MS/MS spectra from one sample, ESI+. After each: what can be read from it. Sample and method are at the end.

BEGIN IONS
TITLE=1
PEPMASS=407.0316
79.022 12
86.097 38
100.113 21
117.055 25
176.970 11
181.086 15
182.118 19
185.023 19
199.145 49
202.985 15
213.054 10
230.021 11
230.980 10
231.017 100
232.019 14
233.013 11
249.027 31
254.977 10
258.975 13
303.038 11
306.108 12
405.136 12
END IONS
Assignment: Low-mass fragments fit 117.055 C5H9O3+, 100.113 C6H14N+, 86.097 C5H12N+. Possible markers: 86.097 (leucine or isoleucine immonium). No confident formula. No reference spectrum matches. Observed at 120 s.

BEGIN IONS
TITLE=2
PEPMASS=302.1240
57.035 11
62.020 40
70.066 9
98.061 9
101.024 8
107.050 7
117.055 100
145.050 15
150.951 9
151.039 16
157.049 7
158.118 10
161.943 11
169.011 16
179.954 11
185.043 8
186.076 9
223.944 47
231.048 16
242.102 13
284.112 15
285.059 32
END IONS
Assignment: Ion formula probably C13H20NO7+. Observed at 120 s.

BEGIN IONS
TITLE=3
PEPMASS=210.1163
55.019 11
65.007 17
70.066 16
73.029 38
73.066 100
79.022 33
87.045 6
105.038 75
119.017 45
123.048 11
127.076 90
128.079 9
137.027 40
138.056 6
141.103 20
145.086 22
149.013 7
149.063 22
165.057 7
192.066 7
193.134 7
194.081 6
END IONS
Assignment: No confident formula. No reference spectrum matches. Observed at 120 s.

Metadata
Organism or sample type: Fusarium fujikuroi
MS platform: Q Exactive
Run details: treatment: conditioned medium of R. solanacearum ΔrmyA mutant (no ralsolamycin); material: culture extract; medium: low-nitrogen ICI medium (6 mM NH4NO3)
Study: Fusarium
